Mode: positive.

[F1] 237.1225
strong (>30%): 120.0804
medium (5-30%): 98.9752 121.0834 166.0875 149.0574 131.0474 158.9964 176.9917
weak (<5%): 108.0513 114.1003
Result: Ion C12H17N2O3+, likely [M+H]+ of C12H16N2O3; structure open. Class: Carboxylic acids and derivatives. A better scan would help confirm this. Observed at 52 s.
Structure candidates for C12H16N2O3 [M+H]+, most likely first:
  2-(ethylcarbamoylamino)-3-phenylpropanoic acid, CCNC(=O)NC(Cc1ccccc1)C(=O)O 0.13
  Ala-phe, CC(N)C(=O)NC(Cc1ccccc1)C(=O)O 0.10
  beta-Ala-Phe, NCCC(=O)NC(Cc1ccccc1)C(=O)O 0.04
  not listed 0.73
Peak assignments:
  120.0804: C8H10N+

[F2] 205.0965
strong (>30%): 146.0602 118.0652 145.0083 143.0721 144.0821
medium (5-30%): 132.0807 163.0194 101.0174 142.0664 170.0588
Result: The ion is C11H13N2O2+. A better scan would help confirm this. Observed at 67 s.
Structure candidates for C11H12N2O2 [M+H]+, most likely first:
  Tryptophan, NC(Cc1c[nH]c2ccccc12)C(=O)O 0.35
  not listed 0.65
Peak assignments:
  170.0588: C11H8NO+ (H2O + NH3 lost)
  146.0602: C9H8NO+ (C2H5NO lost)
  143.0721: C10H9N+•
  132.0807: C9H10N+ (C2H3NO2 lost)
  118.0652: C8H8N+ (C3H5NO2 lost)

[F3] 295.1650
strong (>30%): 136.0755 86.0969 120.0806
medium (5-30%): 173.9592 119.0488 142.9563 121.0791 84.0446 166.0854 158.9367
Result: Tentatively H-Tyr-Leu-OH, CC(C)CC(NC(=O)C(N)Cc1ccc(O)cc1)C(=O)O or a related isomer (C15H22N2O4, [M+H]+). Class: Carboxylic acids and derivatives. Observed at 55 s.
Structure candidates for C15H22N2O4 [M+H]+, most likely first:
  H-Tyr-Leu-OH, CC(C)CC(NC(=O)C(N)Cc1ccc(O)cc1)C(=O)O 0.14
  H-Leu-Tyr-OH, CC(C)CC(N)C(=O)NC(Cc1ccc(O)cc1)C(=O)O 0.08
  H-Tyr-Ile-OH, CCC(C)C(NC(=O)C(N)Cc1ccc(O)cc1)C(=O)O 0.04
  not listed 0.74
Peak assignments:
  166.0854: C9H12NO2+
  136.0755: C8H10NO+
  120.0806: C8H10N+
  119.0488: C8H7O+
  86.0969: C5H12N+
  84.0446: C4H6NO+

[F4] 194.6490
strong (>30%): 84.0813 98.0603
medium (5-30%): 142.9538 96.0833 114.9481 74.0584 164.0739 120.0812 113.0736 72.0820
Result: No confident match or formula. Observed at 49 s.

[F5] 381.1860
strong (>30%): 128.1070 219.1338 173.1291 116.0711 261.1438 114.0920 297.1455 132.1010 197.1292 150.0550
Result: Ion C15H29N2O9+, likely [M+H]+ of C15H28N2O9; structure open. Observed at 44 s.
Peak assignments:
  297.1455: C14H21N2O5+ (CH8O4 lost)
  261.1438: C11H21N2O5+
  219.1338: C9H19N2O4+
  197.1292: C10H17N2O2+
  173.1291: C8H17N2O2+
  150.0550: C8H8NO2+
  132.1010: C6H14NO2+
  128.1070: C7H14NO+
  116.0711: C5H10NO2+
  114.0920: C6H12NO+

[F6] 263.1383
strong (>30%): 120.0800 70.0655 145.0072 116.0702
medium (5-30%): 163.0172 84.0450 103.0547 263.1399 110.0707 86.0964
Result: Tentatively Prolylyphenylalanine, O=C(O)C(Cc1ccccc1)NC(=O)C1CCCN1 or a related isomer (C14H18N2O3, [M+H]+). Class: Carboxylic acids and derivatives. Observed at 43 s.
Structure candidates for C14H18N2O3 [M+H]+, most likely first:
  Prolylyphenylalanine, O=C(O)C(Cc1ccccc1)NC(=O)C1CCCN1 0.63
  not listed 0.37
Peak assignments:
  263.1399: C14H19N2O3+ (precursor)
  120.0800: C8H10N+
  116.0702: C5H10NO2+
  103.0547: C8H7+
  86.0964: C5H12N+
  84.0450: C4H6NO+
  70.0655: C4H8N+

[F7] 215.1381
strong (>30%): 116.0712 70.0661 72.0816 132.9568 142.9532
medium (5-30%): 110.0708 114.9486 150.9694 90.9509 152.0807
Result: Ion C10H19N2O3+, likely [M+H]+ of C10H18N2O3; structure open. Observed at 38 s.

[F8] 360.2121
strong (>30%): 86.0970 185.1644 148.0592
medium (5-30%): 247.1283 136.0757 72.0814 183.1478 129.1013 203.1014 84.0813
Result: Tentatively Ile-Val-Glu, CCC(C)C(N)C(=O)NC(C(=O)NC(CCC(=O)O)C(=O)O)C(C)C or a related isomer (C16H29N3O6, [M+H]+). Observed at 41 s.
Structure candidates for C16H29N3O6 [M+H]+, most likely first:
  Leu-Val-Glu, CC(C)CC(N)C(=O)NC(C(=O)NC(CCC(=O)O)C(=O)O)C(C)C 0.18
  Ile-Val-Glu, CCC(C)C(N)C(=O)NC(C(=O)NC(CCC(=O)O)C(=O)O)C(C)C 0.09
  Val-Leu-Glu, CC(C)CC(NC(=O)C(N)C(C)C)C(=O)NC(CCC(=O)O)C(=O)O 0.04
  not listed 0.69
Peak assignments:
  247.1283: C10H19N2O5+
  203.1014: C8H15N2O4+
  185.1644: C10H21N2O+
  148.0592: C5H10NO4+
  136.0757: C8H10NO+
  129.1013: C6H13N2O+
  86.0970: C5H12N+
  84.0813: C5H10N+
  72.0814: C4H10N+

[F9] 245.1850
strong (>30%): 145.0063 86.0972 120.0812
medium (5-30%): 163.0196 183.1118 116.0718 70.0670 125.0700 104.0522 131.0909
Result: The ion is C12H25N2O3+. A better scan would help confirm this. Some main peaks are unassigned, so the spectrum may be mixed. Observed at 47 s.

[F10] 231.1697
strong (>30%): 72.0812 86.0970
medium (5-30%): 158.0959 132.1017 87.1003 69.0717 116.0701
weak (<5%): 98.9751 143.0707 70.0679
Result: Ion C11H23N2O3+, likely [M+H]+ of C11H22N2O3; structure open. Class: Carboxylic acids and derivatives. A better scan would help confirm this. Observed at 59 s.
Structure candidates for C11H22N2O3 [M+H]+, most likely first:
  Valylleucine, CC(C)CC(NC(=O)C(N)C(C)C)C(=O)O 0.13
  ValylIsoleucine, CCC(C)C(NC(=O)C(N)C(C)C)C(=O)O 0.04
  not listed 0.83
Peak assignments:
  143.0707: C7H11O3+ (C4H12N2 lost)
  132.1017: C6H14NO2+ (C5H9NO lost)
  116.0701: C5H10NO2+
  86.0970: C5H12N+
  72.0812: C4H10N+

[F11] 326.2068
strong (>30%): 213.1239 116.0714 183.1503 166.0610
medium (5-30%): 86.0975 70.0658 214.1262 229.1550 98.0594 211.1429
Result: Tentatively Ile-Pro-Pro, CCC(C)C(N)C(=O)N1CCCC1C(=O)N1CCCC1C(=O)O or a related isomer (C16H27N3O4, [M+H]+). Class: Polypeptides. Observed at 66 s.
Structure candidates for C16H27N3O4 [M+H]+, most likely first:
  Ile-Pro-Pro, CCC(C)C(N)C(=O)N1CCCC1C(=O)N1CCCC1C(=O)O 0.33
  Leu-Pro-Pro, CC(C)CC(N)C(=O)N1CCCC1C(=O)N1CCCC1C(=O)O 0.30
  not listed 0.37
Peak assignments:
  229.1550: C11H21N2O3+ (C5H7NO lost)
  213.1239: C10H17N2O3+
  211.1429: C11H19N2O2+
  166.0610: C7H8N3O2+
  98.0594: C5H8NO+
  70.0658: C4H8N+

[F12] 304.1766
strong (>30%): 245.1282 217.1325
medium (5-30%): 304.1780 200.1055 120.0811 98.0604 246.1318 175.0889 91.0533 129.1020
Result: [M+H]+ of C15H21N5O2; probably N=C(N)NCCCC1NC(=O)C(Cc2ccccc2)NC1=O or a near isomer. Observed at 68 s.
Structure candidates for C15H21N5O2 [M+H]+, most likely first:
  N=C(N)NCCCC1NC(=O)C(Cc2ccccc2)NC1=O 0.73
  not listed 0.27
Peak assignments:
  304.1780: C15H22N5O2+ (precursor)
  245.1282: C14H17N2O2+ (CH5N3 lost)
  217.1325: C13H17N2O+ (C2H5N3O lost)
  200.1055: C11H12N4+•
  129.1020: C6H13N2O+
  120.0811: C8H10N+
  98.0604: C5H8NO+
  91.0533: C7H7+

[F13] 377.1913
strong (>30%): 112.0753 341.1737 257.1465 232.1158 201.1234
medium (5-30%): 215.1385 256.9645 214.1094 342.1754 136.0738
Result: Mass differences fit C6H10O5 to 215.1385. Observed at 66 s.

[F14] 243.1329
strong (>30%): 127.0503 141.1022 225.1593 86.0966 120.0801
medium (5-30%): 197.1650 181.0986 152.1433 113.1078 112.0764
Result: Ion formula probably C11H19N2O4+. A better scan would help confirm this. Observed at 39 s.
Peak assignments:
  152.1433: C10H18N+ (CHNO4 lost)
  141.1022: C7H13N2O+
  127.0503: C5H7N2O2+
  120.0801: C8H10N+
  113.1078: C6H13N2+
  112.0764: C6H10NO+
  86.0966: C5H12N+

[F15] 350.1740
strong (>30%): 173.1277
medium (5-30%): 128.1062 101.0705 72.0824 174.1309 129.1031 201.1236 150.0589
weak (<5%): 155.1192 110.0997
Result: Tentatively Thr-Val-Met, CSCCC(NC(=O)C(NC(=O)C(N)C(C)O)C(C)C)C(=O)O or a related isomer (C14H27N3O5S, [M+H]+). Observed at 54 s.
Structure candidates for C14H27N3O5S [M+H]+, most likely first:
  Thr-Val-Met, CSCCC(NC(=O)C(NC(=O)C(N)C(C)O)C(C)C)C(=O)O 0.53
  not listed 0.47
Peak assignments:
  201.1236: C9H17N2O3+
  173.1277: C8H17N2O2+
  150.0589: C5H12NO2S+
  128.1062: C7H14NO+
  101.0705: C4H9N2O+

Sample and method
Instrument: impact
This injection: medium: Cordwell artificial sputum medium; time: 72 h; run type: medium control; setting: static 24-well plate, 37 C
Title: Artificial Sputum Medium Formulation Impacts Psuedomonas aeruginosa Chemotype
